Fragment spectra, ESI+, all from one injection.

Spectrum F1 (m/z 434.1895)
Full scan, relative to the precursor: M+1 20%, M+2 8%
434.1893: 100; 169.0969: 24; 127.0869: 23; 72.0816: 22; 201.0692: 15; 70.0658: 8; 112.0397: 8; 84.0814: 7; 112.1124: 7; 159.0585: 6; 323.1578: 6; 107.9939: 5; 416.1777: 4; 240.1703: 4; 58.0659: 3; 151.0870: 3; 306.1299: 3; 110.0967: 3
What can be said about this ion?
Ion C17H32N5O4S2+, likely [M+H]+ of C17H31N5O4S2; structure open. Class: Carboxylic acids and derivatives. Confidence 0.85. RT = 93 s CE 40.
Peak formulas, by exact mass: 434.1893 precursor | 323.1578 C12H27N4O2S2+ | 201.0692 C8H13N2O2S+ | 159.0585 C6H11N2OS+ | 151.0870 C8H11N2O+ | 127.0869 C6H11N2O+ | 112.1124 C7H14N+ | 112.0397 C5H6NO2+ | 110.0967 C7H12N+ | 107.9939 C2H6NS2+ | 84.0814 C5H10N+ | 72.0816 C4H10N+ | 70.0658 C4H8N+ | 58.0659 C3H8N+

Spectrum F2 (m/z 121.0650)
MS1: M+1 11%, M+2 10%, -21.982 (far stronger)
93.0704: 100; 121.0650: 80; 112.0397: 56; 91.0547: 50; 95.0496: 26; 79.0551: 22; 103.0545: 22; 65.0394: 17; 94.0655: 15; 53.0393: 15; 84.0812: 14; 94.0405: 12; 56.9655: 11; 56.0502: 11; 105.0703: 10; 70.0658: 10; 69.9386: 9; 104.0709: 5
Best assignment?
Losses from the precursor: H2O to 103.0545, CO to 93.0704, CH2O to 91.0547, C2H2O to 79.0551. Small ions: 105.0703 C8H9+, 103.0545 C8H7+, 95.0496 C6H7O+, 93.0704 C7H9+, 91.0547 C7H7+, 79.0551 C6H7+, 65.0394 C5H5+, 53.0393 C4H5+. RT = 94 s CE 40.

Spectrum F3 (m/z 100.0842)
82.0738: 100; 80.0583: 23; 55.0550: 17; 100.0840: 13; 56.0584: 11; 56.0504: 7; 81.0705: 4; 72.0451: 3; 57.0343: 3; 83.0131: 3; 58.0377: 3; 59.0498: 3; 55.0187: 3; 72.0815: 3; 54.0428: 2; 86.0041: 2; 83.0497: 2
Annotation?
Composition C6H11O+; not identified further. What was isolated is the M+1 isotope of that ion. The spectrum may be mixed. RT = 94 s CE 40.

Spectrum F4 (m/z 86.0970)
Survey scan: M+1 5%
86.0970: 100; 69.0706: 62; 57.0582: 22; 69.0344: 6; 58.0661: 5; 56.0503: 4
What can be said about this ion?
Ion C5H12N+, likely [M+H]+ of C5H11N; structure open. Confidence 0.86. RT = 95 s CE 40.
Peak formulas, by exact mass: 86.0970 precursor | 69.0706 C5H9+ loss of NH3 | 58.0661 C3H8N+ loss of C2H4 | 56.0503 C3H6N+ loss of C2H6
Ranked candidates for C5H11N [M+H]+: Piperidine, C1CCNCC1: 19% | 3-methylbutan-1-imine, CC(C)CC=N: 10% | 2-methylbutan-1-imine, CCC(C)C=N: 4% | none of these: 67%

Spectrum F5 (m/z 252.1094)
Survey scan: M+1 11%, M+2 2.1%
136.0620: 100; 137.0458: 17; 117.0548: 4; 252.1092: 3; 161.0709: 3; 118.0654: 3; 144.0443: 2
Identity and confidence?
[M+H]+ of C10H13N5O3, probably Deoxyadenosine, Nc1ncnc2c1ncn2C1CC(O)C(CO)O1. Class: Purine nucleosides. Confidence 0.70. RT = 96 s CE 40.
Peak formulas, by exact mass: 252.1092 precursor | 137.0458 C5H5N4O+ | 136.0620 C5H6N5+ protonated adenine
Ranked candidates for C10H13N5O3 [M+H]+: Deoxyadenosine, Nc1ncnc2c1ncn2C1CC(O)C(CO)O1: 70% | none of these: 30%

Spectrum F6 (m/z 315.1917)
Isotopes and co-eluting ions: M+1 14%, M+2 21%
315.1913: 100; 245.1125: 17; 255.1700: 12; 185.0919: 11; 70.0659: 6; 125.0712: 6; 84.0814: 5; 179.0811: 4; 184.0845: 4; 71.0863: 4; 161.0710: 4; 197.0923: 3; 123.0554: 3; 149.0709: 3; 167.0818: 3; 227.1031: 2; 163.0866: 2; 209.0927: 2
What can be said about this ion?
Small ions: 84.0814 C5H10N+, 71.0863 C5H11+, 70.0659 C4H8N+. RT = 96 s CE 40.

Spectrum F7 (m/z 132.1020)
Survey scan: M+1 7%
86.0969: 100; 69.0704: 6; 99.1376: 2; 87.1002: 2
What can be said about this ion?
Tentatively Leucine, CC(C)CC(N)C(=O)O or a related isomer (C6H13NO2, [M+H]+). Class: Carboxylic acids and derivatives. Confidence 0.56. RT = 97 s CE 40.
Peak formulas, by exact mass: 86.0969 C5H12N+ loss of CH2O2 | 69.0704 C5H9+ loss of CH5NO2
Ranked candidates for C6H13NO2 [M+H]+: Leucine, CC(C)CC(N)C(=O)O: 56% | Isoleucine, CCC(C)C(N)C(=O)O: 8% | none of these: 36%

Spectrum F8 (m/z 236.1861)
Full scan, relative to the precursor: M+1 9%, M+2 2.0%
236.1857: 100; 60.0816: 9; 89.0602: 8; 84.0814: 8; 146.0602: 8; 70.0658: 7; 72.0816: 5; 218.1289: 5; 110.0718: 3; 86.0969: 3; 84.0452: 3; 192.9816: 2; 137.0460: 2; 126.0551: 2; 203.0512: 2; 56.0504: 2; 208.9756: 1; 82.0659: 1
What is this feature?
Tentatively C[N+](C)(C)CCOCCOCCOCCO (C11H26NO4, [M]+). A better scan would help confirm this. Confidence 0.60. RT = 98 s CE 40.
Peak formulas, by exact mass: 236.1857 precursor | 89.0602 C4H9O2+ | 86.0969 C5H12N+ | 84.0814 C5H10N+ | 84.0452 C4H6NO+ | 82.0659 C5H8N+ | 72.0816 C4H10N+ | 70.0658 C4H8N+ | 60.0816 C3H10N+ | 56.0504 C3H6N+
Ranked candidates for C11H26NO4 [M]+: C[N+](C)(C)CCOCCOCCOCCO: 60% | none of these: 40%

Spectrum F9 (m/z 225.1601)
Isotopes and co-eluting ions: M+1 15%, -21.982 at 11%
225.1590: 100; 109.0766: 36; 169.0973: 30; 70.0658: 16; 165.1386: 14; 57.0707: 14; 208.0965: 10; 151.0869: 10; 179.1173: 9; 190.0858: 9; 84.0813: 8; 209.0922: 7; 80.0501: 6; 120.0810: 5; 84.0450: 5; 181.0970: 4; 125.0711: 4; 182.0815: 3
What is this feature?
Ranked ion formulas (unconfirmed): C12H21N2O2+ 0.61. Under C12H21N2O2+: main product ions: 181.0970 C9H13N2O2+, 169.0973 C8H13N2O2+, 165.1386 C10H17N2+, 151.0869 C8H11N2O+, 125.0711 C6H9N2O+, 120.0810 C8H10N+, 109.0766 C6H9N2+, 84.0813 C5H10N+, 84.0450 C4H6NO+, 80.0501 C5H6N+, 70.0658 C4H8N+, 57.0707 C4H9+. Losses from the precursor: C4H8 to 169.0973, C2H4O2 to 165.1386. RT = 100 s CE 40.

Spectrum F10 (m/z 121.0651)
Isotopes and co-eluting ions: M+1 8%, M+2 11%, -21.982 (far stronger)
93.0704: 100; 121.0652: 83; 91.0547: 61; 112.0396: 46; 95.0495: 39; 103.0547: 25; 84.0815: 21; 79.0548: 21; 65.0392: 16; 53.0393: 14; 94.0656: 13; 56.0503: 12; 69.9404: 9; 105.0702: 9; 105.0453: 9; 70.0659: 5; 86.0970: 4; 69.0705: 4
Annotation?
Losses from the precursor: H2O to 103.0547, CO to 93.0704, CH2O to 91.0547, C2H2O to 79.0548. Small ions: 105.0702 C8H9+, 105.0453 C6H5N2+, 103.0547 C8H7+, 95.0495 C6H7O+, 93.0704 C7H9+, 91.0547 C7H7+, 79.0548 C6H7+, 65.0392 C5H5+, 53.0393 C4H5+. RT = 101 s CE 40.

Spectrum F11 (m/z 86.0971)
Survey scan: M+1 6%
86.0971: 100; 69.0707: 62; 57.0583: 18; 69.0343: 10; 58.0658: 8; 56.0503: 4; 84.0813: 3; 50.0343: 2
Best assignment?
Ion C5H12N+, likely [M+H]+ of C5H11N; structure open. Confidence 0.80. RT = 101 s CE 40.
Peak formulas, by exact mass: 86.0971 precursor | 69.0707 C5H9+ loss of NH3 | 58.0658 C3H8N+ loss of C2H4 | 56.0503 C3H6N+ loss of C2H6

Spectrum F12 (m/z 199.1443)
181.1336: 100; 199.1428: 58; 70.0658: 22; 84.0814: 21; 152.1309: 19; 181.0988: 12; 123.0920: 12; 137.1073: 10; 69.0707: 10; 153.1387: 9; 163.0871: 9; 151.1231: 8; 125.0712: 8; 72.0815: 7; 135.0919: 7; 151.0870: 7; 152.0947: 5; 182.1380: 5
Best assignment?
Ranked ion formulas (unconfirmed): C10H19N2O2+ 0.96. Under C10H19N2O2+: fragments: 181.1336 C10H17N2O+, 153.1387 C9H17N2+, 151.1231 C9H15N2+, 151.0870 C8H11N2O+, 137.1073 C8H13N2+, 135.0919 C8H11N2+, 125.0712 C6H9N2O+, 123.0920 C7H11N2+, 84.0814 C5H10N+, 72.0815 C4H10N+, 70.0658 C4H8N+, 69.0707 C5H9+. Losses from the precursor: H2O to 181.1336. The spectrum may be mixed. RT = 101 s CE 40.

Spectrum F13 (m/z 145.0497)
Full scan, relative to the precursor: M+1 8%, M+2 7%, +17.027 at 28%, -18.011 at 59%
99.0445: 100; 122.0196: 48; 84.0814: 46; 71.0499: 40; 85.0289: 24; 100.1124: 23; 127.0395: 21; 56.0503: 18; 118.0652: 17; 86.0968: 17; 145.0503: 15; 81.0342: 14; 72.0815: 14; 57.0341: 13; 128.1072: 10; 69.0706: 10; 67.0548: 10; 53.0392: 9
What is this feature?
Losses from the precursor: H2O to 127.0395, CH2O2 to 99.0445, C2H4O2 to 85.0289, C2H2O3 to 71.0499. Small ions: 127.0395 C6H7O3+, 99.0445 C5H7O2+, 85.0289 C4H5O2+, 81.0342 C5H5O+, 71.0499 C4H7O+, 69.0706 C5H9+, 67.0548 C5H7+, 57.0341 C3H5O+, 53.0392 C4H5+. RT = 102 s CE 40.

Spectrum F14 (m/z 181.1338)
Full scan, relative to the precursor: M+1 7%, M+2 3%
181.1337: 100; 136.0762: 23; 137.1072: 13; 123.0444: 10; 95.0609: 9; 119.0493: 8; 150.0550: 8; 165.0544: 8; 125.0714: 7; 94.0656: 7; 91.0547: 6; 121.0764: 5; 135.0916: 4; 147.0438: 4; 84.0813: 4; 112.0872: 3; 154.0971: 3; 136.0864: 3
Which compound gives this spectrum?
Best ion formula, uncertain: C10H17N2O+. Confidence 0.54. RT = 102 s CE 40.
Peak formulas, by exact mass: 181.1337 precursor | 137.1072 C8H13N2+ loss of C2H4O | 136.0762 C8H10NO+ loss of C2H7N | 135.0916 C8H11N2+ loss of C2H6O | 125.0714 C6H9N2O+ loss of C4H8 | 121.0764 C7H9N2+ loss of C3H8O | 95.0609 C5H7N2+ loss of C5H10O | 94.0656 C6H8N+ loss of C4H9NO | 91.0547 C7H7+ loss of C3H10N2O | 84.0813 C5H10N+ loss of C5H7NO

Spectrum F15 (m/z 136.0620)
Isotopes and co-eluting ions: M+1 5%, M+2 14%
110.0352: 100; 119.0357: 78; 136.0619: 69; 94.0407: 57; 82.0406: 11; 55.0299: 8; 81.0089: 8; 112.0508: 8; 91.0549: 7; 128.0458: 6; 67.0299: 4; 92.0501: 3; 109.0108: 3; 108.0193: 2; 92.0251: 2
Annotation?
Composition C5H6N5+; not identified further. Class: Imidazopyrimidines. A better scan would help confirm this. Confidence 0.98. RT = 102 s CE 40.
Peak formulas, by exact mass: 136.0619 precursor | 119.0357 C5H3N4+ loss of NH3 | 94.0407 C4H4N3+ loss of CH2N2 | 82.0406 C3H4N3+ loss of C2H2N2 | 67.0299 C3H3N2+ loss of C2H3N3 | 55.0299 C2H3N2+ loss of C3H3N3

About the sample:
Organism: Mus musculus
MS platform: ABI Sciex 5600 TripleTOF
Sample: treatment: ovariectomy plus saline injection; material: Feces; chromatography: Reversed phase; ACQUITY UPLC BEH C18 (100 x 2.1mm,1.7um); sample source: feces
Study: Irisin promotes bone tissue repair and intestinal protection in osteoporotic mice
